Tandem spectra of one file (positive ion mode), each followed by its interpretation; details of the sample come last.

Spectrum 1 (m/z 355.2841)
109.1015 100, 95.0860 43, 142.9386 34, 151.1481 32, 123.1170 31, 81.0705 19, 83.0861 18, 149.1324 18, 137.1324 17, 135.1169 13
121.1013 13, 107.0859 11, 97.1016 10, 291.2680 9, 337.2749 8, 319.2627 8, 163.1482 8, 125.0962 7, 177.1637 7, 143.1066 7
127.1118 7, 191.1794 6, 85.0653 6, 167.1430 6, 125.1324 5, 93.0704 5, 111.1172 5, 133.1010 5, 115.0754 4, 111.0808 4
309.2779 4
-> Ion C21H39O4+, likely [M+H]+ of C21H38O4; structure open. Retention 10.4 min.

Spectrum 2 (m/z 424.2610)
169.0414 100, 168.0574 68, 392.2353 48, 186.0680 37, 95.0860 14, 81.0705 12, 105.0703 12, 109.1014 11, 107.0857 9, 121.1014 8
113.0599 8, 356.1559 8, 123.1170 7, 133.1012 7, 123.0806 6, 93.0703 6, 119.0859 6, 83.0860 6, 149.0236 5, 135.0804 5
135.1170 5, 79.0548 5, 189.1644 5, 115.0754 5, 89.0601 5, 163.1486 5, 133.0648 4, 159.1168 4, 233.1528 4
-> [M+H]+ of C24H38ClNO3; a weak lead is Malyngamide K, CCCCCCCC(CC=CCCC(=O)NCC(=CCl)C1=CCCCC1=O)OC or something close to it. Class: Organooxygen compounds. Retention 10.4 min.
Chance of each structure for C24H38ClNO3 [M+H]+: Malyngamide K, CCCCCCCC(CC=CCCC(=O)NCC(=CCl)C1=CCCCC1=O)OC: 0.57 | CCCCCCCC(CC=CCNC(=O)CCC(=CCl)C1=CCCCC1=O)OC: 0.06 | something else: 0.37

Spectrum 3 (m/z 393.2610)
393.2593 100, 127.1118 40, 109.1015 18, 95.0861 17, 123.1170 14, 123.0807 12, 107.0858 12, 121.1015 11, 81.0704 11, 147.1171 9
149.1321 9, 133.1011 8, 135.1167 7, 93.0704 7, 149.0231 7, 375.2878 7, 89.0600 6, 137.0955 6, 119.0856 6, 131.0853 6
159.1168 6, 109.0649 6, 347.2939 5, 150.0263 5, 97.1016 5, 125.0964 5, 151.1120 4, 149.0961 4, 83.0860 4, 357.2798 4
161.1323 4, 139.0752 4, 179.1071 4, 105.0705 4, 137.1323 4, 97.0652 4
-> Tentative composition C21H38NaO5+. The call may need more than this one scan. Retention 10.4 min.

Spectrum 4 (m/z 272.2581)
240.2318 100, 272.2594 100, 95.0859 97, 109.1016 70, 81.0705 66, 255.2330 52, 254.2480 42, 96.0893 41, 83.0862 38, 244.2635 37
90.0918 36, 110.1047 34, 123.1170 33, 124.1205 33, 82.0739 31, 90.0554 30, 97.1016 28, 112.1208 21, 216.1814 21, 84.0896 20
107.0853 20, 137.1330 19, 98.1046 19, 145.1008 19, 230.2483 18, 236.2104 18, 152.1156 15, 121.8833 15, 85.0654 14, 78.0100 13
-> Ion C16H34NO2+, likely [M+H]+ of C16H33NO2; structure open. Retention 10.5 min.
Chance of each structure for C16H33NO2 [M+H]+: Myristoyl Ethanolamide, CCCCCCCCCCCCCC(=O)NCCO: 0.11 | something else: 0.89

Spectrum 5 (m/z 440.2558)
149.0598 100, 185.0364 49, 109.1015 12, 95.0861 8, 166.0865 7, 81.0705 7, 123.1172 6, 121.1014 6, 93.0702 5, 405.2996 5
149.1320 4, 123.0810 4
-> Tentative composition C24H39ClNO4+. Retention 10.6 min.

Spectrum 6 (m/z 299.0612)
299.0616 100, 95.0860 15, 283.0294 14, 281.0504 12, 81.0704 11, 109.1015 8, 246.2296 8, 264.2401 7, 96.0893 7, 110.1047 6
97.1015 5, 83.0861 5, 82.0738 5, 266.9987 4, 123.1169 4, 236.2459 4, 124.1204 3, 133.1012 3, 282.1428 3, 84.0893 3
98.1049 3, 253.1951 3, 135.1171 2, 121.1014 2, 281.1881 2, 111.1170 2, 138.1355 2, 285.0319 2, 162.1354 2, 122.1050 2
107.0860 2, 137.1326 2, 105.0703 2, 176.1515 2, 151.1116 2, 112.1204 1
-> Precursor loses H2O to 281.0504. Low-mass fragments fit 97.1015 C7H13+, 95.0860 C7H11+, 83.0861 C6H11+, 81.0704 C6H9+. Retention 10.6 min.

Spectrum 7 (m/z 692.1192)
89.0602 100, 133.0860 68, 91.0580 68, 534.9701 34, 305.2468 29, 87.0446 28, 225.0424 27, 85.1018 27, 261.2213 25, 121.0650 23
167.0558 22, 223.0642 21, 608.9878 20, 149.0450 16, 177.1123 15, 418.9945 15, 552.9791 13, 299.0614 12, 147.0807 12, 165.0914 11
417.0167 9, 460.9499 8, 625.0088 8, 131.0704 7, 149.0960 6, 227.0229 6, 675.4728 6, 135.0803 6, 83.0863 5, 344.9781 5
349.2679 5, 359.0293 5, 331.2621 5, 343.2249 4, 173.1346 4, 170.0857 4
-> Low-mass fragments fit 165.0914 C10H13O2+, 149.0450 C5H9O5+, 133.0860 C6H13O3+, 131.0704 C6H11O3+, 121.0650 C8H9O+, 89.0602 C4H9O2+, 87.0446 C4H7O2+, 85.1018 C6H13+. Retention 10.7 min.

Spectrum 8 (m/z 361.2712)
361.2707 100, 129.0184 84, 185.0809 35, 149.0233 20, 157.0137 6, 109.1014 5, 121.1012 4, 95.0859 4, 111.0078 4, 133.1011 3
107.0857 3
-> Composition C21H38NaO3+; not identified further. This ion alone may not settle the call. Retention 10.8 min.

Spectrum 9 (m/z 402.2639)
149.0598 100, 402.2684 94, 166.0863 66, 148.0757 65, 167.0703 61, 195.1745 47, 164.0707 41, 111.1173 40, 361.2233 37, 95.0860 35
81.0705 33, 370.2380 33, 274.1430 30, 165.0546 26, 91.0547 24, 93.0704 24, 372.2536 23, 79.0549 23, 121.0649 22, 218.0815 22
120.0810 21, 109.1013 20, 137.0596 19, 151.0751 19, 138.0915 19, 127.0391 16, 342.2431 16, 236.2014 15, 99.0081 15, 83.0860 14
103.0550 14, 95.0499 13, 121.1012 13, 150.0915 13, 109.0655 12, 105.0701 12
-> Tentative formulas, best first: C24H36NO4+ (87% of fragment height). The first would be C24H35NO4 as [M+H]+. Precursor loses CH2O to 372.2536, CH4O to 370.2380, C2H4O2 to 342.2431. Low-mass fragments fit 121.0649 C8H9O+, 120.0810 C8H10N+, 111.1173 C8H15+, 109.1013 C8H13+, 95.0860 C7H11+, 93.0704 C7H9+, 91.0547 C7H7+, 81.0705 C6H9+. Retention 10.8 min.

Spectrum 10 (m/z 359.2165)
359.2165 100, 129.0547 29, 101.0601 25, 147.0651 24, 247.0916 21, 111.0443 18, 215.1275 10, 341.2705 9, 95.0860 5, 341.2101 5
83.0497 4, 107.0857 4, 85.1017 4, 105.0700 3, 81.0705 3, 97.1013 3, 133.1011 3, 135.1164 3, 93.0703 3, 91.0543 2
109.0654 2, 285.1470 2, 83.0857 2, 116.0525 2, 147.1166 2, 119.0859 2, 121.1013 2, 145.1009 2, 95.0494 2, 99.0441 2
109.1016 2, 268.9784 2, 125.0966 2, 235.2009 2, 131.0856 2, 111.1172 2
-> Low-mass fragments fit 147.0651 C6H11O4+, 129.0547 C6H9O3+, 111.0443 C6H7O2+, 107.0857 C8H11+, 101.0601 C5H9O2+, 95.0860 C7H11+, 85.1017 C6H13+, 83.0497 C5H7O+. Retention 10.8 min.

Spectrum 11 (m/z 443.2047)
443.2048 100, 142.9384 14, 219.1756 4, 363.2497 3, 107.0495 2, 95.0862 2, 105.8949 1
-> Precursor loses SO3 to 363.2497. Low-mass fragments fit 107.0495 C7H7O+. Retention 11.1 min.

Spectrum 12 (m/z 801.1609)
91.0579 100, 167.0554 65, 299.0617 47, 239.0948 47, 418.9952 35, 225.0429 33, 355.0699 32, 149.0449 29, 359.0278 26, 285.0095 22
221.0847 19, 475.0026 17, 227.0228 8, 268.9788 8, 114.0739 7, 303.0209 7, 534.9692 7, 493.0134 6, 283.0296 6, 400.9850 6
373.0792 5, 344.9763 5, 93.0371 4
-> Reads as siloxane background ion. Retention 11.2 min.

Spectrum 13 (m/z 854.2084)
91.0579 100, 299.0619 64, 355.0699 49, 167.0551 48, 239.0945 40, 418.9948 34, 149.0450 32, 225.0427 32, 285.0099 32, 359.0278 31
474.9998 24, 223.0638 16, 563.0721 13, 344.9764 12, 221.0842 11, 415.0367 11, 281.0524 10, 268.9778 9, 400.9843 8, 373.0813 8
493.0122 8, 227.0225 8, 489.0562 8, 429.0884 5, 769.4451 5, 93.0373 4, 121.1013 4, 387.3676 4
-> Reads as siloxane background ion. Retention 11.2 min.

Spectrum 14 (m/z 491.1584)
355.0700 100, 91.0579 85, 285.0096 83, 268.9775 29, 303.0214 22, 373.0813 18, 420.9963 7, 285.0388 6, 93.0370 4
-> Reads as siloxane background ion. Retention 11.3 min.

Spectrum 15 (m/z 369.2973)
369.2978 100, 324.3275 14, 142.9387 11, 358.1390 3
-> Composition C20H42NaO4+; not identified further. This ion alone may not settle the call. Retention 11.3 min.

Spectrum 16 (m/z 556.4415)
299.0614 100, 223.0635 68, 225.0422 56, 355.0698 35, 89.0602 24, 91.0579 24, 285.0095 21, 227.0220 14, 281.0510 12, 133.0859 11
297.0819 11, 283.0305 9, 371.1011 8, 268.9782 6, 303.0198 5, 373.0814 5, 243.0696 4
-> Low-mass fragments fit 133.0859 C6H13O3+, 89.0602 C4H9O2+. Retention 11.5 min.

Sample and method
Source given for the study: environmental samples
MS platform: Q Exactive
Extract: solid phase extraction (PPL), methanol elution
Method: C18 reverse phase, Q Exactive
Material: seawater dissolved organic matter
Depth (m): 12
Setting: nearshore
Dataset: DOM samples from Aruba 2019
